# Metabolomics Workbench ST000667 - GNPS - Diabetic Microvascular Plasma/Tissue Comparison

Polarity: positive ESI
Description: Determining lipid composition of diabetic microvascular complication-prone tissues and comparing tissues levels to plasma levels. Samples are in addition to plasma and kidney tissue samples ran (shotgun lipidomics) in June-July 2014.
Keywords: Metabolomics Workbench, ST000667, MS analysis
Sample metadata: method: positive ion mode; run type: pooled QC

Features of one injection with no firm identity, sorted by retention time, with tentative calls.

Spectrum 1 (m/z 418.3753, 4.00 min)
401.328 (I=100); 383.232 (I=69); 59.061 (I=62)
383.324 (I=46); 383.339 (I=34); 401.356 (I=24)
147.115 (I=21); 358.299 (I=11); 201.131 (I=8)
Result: Mass differences fit H2O + NH3 to 383.339. Low-mass fragments fit 59.061 C2H7N2+.

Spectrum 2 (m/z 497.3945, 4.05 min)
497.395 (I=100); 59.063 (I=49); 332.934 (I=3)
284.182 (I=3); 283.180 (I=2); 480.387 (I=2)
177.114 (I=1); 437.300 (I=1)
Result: The ion is C28H53N2O5+. This ion alone may not settle the call.

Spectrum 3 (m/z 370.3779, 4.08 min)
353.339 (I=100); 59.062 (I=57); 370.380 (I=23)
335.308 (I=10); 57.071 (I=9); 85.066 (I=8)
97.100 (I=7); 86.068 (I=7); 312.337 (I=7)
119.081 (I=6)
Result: Low-mass fragments fit 119.081 C4H11N2O2+, 57.071 C4H9+.

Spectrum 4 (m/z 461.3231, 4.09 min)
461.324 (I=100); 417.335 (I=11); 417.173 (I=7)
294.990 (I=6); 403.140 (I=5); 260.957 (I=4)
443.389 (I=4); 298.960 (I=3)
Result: The ion is C26H46NaO5+. This ion alone may not settle the call.

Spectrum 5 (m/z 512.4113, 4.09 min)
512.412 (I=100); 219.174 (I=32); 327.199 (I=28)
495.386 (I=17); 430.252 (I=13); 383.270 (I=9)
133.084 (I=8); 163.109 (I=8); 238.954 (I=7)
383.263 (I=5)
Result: Mass differences fit NH3 to 495.386.

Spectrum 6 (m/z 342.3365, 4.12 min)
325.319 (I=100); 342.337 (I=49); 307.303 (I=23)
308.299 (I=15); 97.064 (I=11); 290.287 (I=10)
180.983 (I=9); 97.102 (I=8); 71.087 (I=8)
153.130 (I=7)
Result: Best ion formula, uncertain: C21H44NO2+.

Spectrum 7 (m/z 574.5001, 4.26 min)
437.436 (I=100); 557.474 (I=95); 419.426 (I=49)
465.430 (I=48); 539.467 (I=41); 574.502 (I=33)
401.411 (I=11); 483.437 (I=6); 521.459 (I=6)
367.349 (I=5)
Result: Mass differences fit NH3 to 557.474, H2O + NH3 to 539.467.

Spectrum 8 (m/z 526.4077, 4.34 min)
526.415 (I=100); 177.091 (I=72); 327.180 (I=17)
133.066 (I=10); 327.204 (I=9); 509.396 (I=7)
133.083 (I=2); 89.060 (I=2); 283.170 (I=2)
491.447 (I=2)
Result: Tentative formulas, best first: C30H56NO6+, score 0.75. Assuming C30H56NO6+: main product ions: 327.180 C17H27O6+, 177.091 C11H13O2+, 133.066 C9H9O+.

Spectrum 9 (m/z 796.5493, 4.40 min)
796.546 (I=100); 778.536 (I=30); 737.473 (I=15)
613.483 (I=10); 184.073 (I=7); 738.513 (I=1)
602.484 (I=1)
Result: A weak lead: PC 34:2;O, C42H80NO9P, [M+Na]+. This ion alone may not settle the call. (p = 0.67).
Peak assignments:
  m/z 737.473 C39H71NaO9P+ (loss of C3H9N)
  m/z 778.536 C42H78NNaO8P+ (loss of H2O)
  m/z 796.546 C42H80NNaO9P+ (precursor)

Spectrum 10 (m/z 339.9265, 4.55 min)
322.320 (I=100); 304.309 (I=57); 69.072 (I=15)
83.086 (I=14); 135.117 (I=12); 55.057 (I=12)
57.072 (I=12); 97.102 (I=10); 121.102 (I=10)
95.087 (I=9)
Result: Low-mass fragments fit 135.117 C10H15+, 121.102 C9H13+, 97.102 C7H13+, 95.087 C7H11+, 83.086 C6H11+.

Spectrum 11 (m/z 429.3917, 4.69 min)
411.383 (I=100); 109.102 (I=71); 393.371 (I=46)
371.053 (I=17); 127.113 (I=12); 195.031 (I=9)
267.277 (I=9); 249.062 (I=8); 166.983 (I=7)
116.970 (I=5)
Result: Mass differences fit H2O to 411.383, 2 H2O to 393.371. Tentative formulas, best first: C26H53O4+, score 0.97. If right, neutral C26H52O4, [M+H]+. Assuming C26H53O4+: assigned ions: 411.383 C26H51O3+, 393.371 C26H49O2+, 127.113 C8H15O+, 109.102 C8H13+.

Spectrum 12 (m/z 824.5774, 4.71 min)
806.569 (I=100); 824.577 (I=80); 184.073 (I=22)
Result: A weak lead: PC O-38:6;O2, C46H82NO9P, [M+H]+. (p = 0.53).
Peak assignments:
  m/z 184.073 C5H15NO4P+
  m/z 806.569 C46H81NO8P+ (loss of H2O)
  m/z 824.577 C46H83NO9P+ (precursor)

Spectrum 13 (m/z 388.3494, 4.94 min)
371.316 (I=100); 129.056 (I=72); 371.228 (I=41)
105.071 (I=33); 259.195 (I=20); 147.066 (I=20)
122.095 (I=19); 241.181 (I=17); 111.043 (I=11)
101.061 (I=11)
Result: Low-mass fragments fit 129.056 C6H9O3+, 105.071 C8H9+, 101.061 C5H9O2+.

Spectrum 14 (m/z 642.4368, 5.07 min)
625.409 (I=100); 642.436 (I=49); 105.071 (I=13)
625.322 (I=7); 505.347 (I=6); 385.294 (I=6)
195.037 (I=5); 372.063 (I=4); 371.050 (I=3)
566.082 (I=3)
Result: Best ion formula, uncertain: C38H60NO7+. (p = 0.51).
Peak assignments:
  m/z 105.071 C8H9+
  m/z 385.294 C22H41O5+
  m/z 625.409 C38H57O7+ (loss of NH3)
  m/z 642.436 C38H60NO7+ (precursor)
Candidates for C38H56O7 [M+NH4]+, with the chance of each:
  0.10 CCCCCCCCCCCCCCCC(=O)OCC(O)C1OC(c2ccc(C)cc2)OC2COC(c3ccc(C)cc3)OC21 (in silico)
  0.90 not listed

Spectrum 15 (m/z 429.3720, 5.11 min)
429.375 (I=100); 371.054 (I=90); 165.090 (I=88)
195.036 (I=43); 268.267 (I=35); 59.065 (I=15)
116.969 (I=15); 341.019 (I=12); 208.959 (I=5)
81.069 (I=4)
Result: Best ion formula, uncertain: C29H49O2+. This ion alone may not settle the call.

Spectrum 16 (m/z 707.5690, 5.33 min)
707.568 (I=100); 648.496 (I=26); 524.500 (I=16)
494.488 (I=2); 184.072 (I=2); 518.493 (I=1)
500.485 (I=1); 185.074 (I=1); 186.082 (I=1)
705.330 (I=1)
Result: Mass differences fit C3H9N to 648.496. Tentative formulas, best first: C38H80N2O7P+, score 0.22.

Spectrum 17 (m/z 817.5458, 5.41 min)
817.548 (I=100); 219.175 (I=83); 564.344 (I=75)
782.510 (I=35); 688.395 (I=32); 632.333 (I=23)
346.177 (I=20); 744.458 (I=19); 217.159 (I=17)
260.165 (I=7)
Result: Likely formula C48H69N3O7 ([M+NH4]+, ion C48H73N4O7+). Class: Benzene and substituted derivatives. (p = 0.74).
Peak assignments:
  m/z 217.159 C15H21O+
  m/z 219.175 C15H23O+
  m/z 260.165 C16H22NO2+
  m/z 346.177 C18H24N3O4+
  m/z 564.344 C33H46N3O5+
  m/z 632.333 C36H46N3O7+ (loss of C12H27N)
  m/z 688.395 C40H54N3O7+ (loss of C8H19N)
  m/z 744.458 C44H62N3O7+ (loss of C4H11N)
  m/z 782.510 C48H68N3O6+ (loss of H2O + NH3)
  m/z 817.548 C48H73N4O7+ (precursor)
Candidates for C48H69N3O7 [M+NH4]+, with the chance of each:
  0.12 CC(C)(C)c1cc(Cn2c(=O)n(Cc3cc(C(C)(C)C)c(O)c(C(C)(C)C)c3)c(=O)n(C(O)c3cc(C(C)(C)C)c(O)c(C(C)(C)C)c3)c2=O)cc(C(C)(C)C)c1O (in silico)
  0.04 CC(C)(C)c1cc(Cn2c(=O)n(Cc3cc(C(C)(C)C)c(O)c(C(C)(C)C)c3)c(=O)n(Cc3cc(C(C)(C)C)c(O)c(C(C)(C)CO)c3)c2=O)cc(C(C)(C)C)c1O (in silico)
  0.84 not listed

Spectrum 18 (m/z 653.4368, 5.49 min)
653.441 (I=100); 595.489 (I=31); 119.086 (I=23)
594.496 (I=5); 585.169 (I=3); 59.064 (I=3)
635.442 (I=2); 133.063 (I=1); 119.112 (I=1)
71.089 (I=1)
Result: Best ion formula, uncertain: C40H61O7+. This ion alone may not settle the call.

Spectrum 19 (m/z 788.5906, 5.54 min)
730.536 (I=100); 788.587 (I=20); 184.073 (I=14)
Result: Best ion formula, uncertain: C42H83N3O8P+. (p = 0.58).
Peak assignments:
  m/z 730.536 C40H77NO8P+ (loss of C2H6N2)
  m/z 788.587 C42H83N3O8P+ (precursor)
Candidates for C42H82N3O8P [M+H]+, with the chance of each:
  0.14 CCCCCCCCCCCCCCCC(=O)OCC(COP(=O)([O-])OCC[N+](C)(C)C)OC(=O)CCCCCCCCCCCCC1(CCCC)N=N1
  0.05 CCCCCCCCCCCCCCCCCC(=O)OCC(COP(=O)([O-])OCC[N+](C)(C)C)OC(=O)CCCCCCCCCCC1(CCCC)N=N1
  0.03 CCCCCCCCCCCCCCCCCC(=O)OCC(COP(=O)([O-])OCC[N+](C)(C)C)OC(=O)CCCCC1(CCCCCCCCCC)N=N1
  0.78 not listed

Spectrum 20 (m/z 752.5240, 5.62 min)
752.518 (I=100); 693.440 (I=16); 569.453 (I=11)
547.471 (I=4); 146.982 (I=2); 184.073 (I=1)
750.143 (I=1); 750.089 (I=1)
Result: The ion is C40H76NNaO8P+.

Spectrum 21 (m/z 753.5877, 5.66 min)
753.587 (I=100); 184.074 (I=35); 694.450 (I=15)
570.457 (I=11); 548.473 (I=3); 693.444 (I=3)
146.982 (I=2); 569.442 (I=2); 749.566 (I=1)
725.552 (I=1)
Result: Likely formula C43H81N2O6P ([M+H]+, ion C43H82N2O6P+). (p = 0.82).
Peak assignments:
  m/z 184.074 C5H15NO4P+
  m/z 569.442 C32H62N2O4P+ (loss of C11H20O2)
  m/z 753.587 C43H82N2O6P+ (precursor)

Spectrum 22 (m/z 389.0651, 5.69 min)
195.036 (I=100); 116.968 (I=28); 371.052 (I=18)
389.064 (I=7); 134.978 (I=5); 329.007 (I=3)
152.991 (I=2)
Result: The ion at 195.036 would be the monomer if this is a proton-bound dimer.

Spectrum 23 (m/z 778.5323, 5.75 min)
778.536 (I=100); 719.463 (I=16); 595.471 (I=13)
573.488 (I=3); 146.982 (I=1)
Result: Best ion formula, uncertain: C42H78NNaO8P+. (p = 0.51).
Peak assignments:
  m/z 146.982 C2H5NaO4P+
  m/z 719.463 C39H69NaO8P+ (loss of C3H9N)
  m/z 778.536 C42H78NNaO8P+ (precursor)

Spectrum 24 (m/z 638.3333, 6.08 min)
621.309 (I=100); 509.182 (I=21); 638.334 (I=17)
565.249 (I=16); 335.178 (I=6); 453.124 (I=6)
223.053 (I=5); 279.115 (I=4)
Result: Best ion formula, uncertain: C33H54NO7P2+. (p = 0.59).
Peak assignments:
  m/z 279.115 C15H20O3P+
  m/z 453.124 C21H27O7P2+ (loss of C12H27N)
  m/z 565.249 C29H43O7P2+ (loss of C4H11N)
  m/z 621.309 C33H51O7P2+ (loss of NH3)
  m/z 638.334 C33H54NO7P2+ (precursor)
Candidates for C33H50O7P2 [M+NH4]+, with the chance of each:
  0.39 CC(C)(C)c1ccc(OP2OCC3(CO2)COP(=O)(Oc2ccc(C(C)(C)C)cc2C(C)(C)C)OC3)c(C(C)(C)C)c1
  0.61 not listed

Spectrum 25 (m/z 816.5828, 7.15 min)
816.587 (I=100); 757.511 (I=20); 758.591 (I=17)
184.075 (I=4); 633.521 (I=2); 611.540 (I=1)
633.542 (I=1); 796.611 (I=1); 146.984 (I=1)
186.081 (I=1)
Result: A weak lead: PC O-38:5, C46H84NO7P, [M+Na]+. This ion alone may not settle the call. (p = 0.68).
Peak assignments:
  m/z 757.511 C43H75NaO7P+ (loss of C3H9N)
  m/z 816.587 C46H84NNaO7P+ (precursor)

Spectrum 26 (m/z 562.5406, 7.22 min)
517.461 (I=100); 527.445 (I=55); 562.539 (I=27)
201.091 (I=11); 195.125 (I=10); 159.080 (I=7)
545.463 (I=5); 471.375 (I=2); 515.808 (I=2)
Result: Best ion formula, uncertain: C33H72NO5+. Much of the strong signal is not assigned to this ion.

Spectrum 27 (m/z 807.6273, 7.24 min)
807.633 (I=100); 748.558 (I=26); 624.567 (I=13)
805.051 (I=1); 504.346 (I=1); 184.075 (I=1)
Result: Likely the lipid SM 40:2;O2 (C45H89N2O6P, [M+Na]+). A better scan would help confirm this. (p = 0.76).
Peak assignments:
  m/z 748.558 C42H80NNaO6P+ (loss of C3H9N)
  m/z 807.633 C45H89N2NaO6P+ (precursor)

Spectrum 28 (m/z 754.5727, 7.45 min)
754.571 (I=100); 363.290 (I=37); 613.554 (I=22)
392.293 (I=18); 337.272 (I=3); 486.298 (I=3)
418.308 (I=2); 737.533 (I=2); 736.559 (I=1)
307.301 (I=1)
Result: A weak lead: PE O-38:4, C43H80NO7P, [M+H]+. (p = 0.60).
Peak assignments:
  m/z 337.272 C21H37O3+
  m/z 363.290 C23H39O3+
  m/z 418.308 C22H45NO4P+
  m/z 486.298 C25H45NO6P+
  m/z 613.554 C41H73O3+ (loss of C2H8NO4P)
  m/z 754.571 C43H81NO7P+ (precursor)

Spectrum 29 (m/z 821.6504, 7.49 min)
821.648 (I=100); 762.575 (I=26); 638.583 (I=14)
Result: Likely formula C46H91N2O6P ([M+Na]+, ion C46H91N2NaO6P+). Class: Sphingolipids. (p = 0.98).
Peak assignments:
  m/z 762.575 C43H82NNaO6P+ (loss of C3H9N)
  m/z 821.648 C46H91N2NaO6P+ (precursor)

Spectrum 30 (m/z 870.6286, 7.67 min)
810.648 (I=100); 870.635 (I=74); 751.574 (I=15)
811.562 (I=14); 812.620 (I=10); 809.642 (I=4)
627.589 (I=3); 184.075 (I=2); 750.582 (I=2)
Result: Likely formula C50H90NO7P ([M+Na]+, ion C50H90NNaO7P+). Class: Glycerophospholipids. (p = 0.89).
Peak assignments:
  m/z 811.562 C47H81NaO7P+ (loss of C3H9N)
  m/z 870.635 C50H90NNaO7P+ (precursor)
